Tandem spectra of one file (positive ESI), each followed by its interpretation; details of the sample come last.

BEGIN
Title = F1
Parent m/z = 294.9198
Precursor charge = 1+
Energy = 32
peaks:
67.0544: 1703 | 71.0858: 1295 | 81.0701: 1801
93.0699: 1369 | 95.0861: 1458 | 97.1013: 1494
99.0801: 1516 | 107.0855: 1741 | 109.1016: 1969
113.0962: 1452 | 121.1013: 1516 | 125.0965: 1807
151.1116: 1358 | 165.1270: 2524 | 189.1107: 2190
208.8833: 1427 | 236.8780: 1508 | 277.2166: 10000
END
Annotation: Likely inorganic or metal-containing ion. This scan alone may not settle the call. The spectrum may be mixed. Elutes at 12.7 min.

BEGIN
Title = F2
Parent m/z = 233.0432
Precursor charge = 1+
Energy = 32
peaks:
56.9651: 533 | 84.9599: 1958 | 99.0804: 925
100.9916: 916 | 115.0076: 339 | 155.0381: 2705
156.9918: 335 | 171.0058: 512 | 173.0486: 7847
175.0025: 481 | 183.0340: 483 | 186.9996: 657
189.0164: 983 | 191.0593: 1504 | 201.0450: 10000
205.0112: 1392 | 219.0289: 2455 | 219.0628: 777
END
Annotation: No formula scored well. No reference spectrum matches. The spectrum may be mixed. Elutes at 12.7 min.

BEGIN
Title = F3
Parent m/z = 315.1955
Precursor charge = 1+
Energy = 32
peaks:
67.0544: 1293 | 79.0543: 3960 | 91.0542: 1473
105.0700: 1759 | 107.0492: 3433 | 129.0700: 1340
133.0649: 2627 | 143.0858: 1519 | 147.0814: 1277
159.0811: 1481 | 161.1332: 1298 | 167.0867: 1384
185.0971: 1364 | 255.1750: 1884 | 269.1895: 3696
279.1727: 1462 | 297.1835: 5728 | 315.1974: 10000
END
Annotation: Ion formula C20H27O3+; adduct and structure open. Possibly formed in the source. Elutes at 12.7 min.
Peaks: 67.0544 C5H7+ | 79.0543 C6H7+ | 91.0542 C7H7+ | 105.0700 C8H9+ | 107.0492 C7H7O+ | 129.0700 C10H9+ | 133.0649 C9H9O+ | 143.0858 C11H11+ | 147.0814 C10H11O+ | 159.0811 C11H11O+ | 161.1332 C12H17+ | 167.0867 C13H11+ | 185.0971 C13H13O+ | 255.1750 C18H23O+ (loss of C2H4O2) | 269.1895 C19H25O+ (loss of CH2O2) | 315.1974 C20H27O3+ (precursor)

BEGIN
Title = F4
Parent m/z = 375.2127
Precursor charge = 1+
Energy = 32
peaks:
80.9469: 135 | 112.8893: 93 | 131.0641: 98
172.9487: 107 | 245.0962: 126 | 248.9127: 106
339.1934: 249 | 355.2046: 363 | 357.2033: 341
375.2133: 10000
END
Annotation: Best ion formula, uncertain: C20H32NaO5+. This scan alone may not settle the call. Elutes at 12.7 min.

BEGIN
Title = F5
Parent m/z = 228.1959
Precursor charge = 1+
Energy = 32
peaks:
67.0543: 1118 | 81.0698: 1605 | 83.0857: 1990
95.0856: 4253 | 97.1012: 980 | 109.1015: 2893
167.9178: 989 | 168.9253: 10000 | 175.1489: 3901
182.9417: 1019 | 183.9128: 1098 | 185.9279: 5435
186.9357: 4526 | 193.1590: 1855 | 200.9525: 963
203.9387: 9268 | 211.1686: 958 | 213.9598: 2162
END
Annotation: Ion formula C13H26NO2+; adduct and structure open. Much of the strong signal is not assigned to this ion. The spectrum may be mixed. Elutes at 12.6 min.

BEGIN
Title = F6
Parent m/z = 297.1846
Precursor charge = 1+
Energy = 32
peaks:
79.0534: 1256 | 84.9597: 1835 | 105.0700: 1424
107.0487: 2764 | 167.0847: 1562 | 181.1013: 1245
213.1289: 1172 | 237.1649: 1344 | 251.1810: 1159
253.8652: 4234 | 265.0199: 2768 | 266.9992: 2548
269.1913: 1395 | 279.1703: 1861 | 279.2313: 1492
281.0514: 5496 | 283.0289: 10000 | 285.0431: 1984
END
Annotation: Small ions: 105.0700 C8H9+. No formula scored well. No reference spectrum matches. The spectrum may be mixed. Elutes at 12.7 min.

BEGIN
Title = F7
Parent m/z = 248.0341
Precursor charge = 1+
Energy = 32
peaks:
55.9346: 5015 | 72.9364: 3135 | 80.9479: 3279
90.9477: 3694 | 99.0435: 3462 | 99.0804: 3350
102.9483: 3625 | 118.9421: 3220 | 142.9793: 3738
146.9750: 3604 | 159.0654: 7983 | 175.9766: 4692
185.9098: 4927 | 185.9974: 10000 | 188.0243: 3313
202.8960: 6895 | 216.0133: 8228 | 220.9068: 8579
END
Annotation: Likely inorganic or metal-containing ion. The spectrum may be mixed. Elutes at 12.7 min.

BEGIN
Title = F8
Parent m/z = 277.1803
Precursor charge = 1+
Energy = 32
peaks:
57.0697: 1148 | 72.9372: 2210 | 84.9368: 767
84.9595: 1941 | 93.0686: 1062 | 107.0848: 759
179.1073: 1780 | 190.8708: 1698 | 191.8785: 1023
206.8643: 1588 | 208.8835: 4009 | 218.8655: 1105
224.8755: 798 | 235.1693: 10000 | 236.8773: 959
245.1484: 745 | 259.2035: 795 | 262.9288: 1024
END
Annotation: Precursor loses C2H2O to 235.1693. Small ions: 57.0697 C4H9+. No formula scored well. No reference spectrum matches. The spectrum may be mixed. Elutes at 12.7 min.

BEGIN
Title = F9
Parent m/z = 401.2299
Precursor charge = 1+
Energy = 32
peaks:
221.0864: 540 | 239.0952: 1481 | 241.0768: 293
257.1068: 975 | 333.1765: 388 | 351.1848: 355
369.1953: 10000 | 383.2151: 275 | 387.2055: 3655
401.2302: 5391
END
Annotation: Best ion formula, uncertain: C22H34NaO5+. This scan alone may not settle the call. Much of the strong signal is not assigned to this ion. The spectrum may be mixed. Elutes at 12.7 min.

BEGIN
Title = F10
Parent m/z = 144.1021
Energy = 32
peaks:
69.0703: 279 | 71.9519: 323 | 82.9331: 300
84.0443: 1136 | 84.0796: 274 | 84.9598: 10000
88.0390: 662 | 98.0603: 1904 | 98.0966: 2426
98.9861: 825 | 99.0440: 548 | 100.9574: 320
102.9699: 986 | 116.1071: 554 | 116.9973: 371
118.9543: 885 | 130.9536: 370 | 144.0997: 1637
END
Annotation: Ion formula C7H14NO2+; adduct and structure open. Much of the strong signal is not assigned to this ion. Elutes at 12.7 min.

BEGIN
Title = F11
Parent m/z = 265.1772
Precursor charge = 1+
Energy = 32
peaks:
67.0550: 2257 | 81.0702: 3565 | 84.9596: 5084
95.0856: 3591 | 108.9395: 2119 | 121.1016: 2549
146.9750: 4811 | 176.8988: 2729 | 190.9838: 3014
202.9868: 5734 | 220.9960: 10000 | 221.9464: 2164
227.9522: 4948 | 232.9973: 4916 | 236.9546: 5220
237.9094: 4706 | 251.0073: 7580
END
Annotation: Ion formula C14H26NaO3+; adduct and structure open. This ion alone may not settle the call. Much of the strong signal is not assigned to this ion. The spectrum may be mixed. Elutes at 12.7 min.

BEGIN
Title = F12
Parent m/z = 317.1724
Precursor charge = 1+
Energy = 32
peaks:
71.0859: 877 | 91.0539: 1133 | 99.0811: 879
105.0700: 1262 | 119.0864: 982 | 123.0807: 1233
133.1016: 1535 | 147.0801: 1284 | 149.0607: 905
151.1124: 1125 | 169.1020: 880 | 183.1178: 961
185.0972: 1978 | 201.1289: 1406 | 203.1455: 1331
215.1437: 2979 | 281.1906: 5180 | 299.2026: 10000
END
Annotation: Best ion formula, uncertain: C17H26NaO4+. This scan alone may not settle the call. The spectrum may be mixed. Elutes at 12.7 min.

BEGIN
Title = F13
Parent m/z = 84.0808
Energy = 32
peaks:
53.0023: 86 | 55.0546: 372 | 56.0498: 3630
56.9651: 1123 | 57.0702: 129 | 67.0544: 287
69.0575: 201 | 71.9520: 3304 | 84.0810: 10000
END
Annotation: Ion formula C5H10N+; adduct and structure open. This scan alone may not settle the call. The spectrum may be mixed. Elutes at 12.7 min.

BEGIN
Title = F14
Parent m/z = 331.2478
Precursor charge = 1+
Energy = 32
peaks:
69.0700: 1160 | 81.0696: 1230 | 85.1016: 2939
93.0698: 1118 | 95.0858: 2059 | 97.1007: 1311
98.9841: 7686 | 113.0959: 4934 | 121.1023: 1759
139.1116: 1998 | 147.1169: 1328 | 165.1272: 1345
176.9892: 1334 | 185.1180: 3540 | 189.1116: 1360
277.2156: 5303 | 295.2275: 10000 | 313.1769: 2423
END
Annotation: Ion C18H35O5+, likely [M+H]+ of C18H34O5; structure open. The spectrum may be mixed. Elutes at 12.7 min.
Peaks: 69.0700 C5H9+ | 81.0696 C6H9+ | 85.1016 C6H13+ | 93.0698 C7H9+ | 95.0858 C7H11+ | 97.1007 C7H13+ | 113.0959 C7H13O+ | 139.1116 C9H15O+ | 147.1169 C11H15+ | 165.1272 C11H17O+ | 185.1180 C10H17O3+ | 189.1116 C9H17O4+ | 277.2156 C18H29O2+ (loss of 3 H2O) | 295.2275 C18H31O3+ (loss of 2 H2O)

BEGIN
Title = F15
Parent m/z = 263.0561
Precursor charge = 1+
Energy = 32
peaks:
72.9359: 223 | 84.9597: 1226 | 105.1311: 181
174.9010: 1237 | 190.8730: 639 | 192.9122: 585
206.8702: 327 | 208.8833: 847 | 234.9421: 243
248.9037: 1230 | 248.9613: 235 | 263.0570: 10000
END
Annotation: Likely inorganic or metal-containing ion. Elutes at 12.7 min.

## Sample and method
Instrument: Thermo Q Exactive HF-X Orbitrap
Sample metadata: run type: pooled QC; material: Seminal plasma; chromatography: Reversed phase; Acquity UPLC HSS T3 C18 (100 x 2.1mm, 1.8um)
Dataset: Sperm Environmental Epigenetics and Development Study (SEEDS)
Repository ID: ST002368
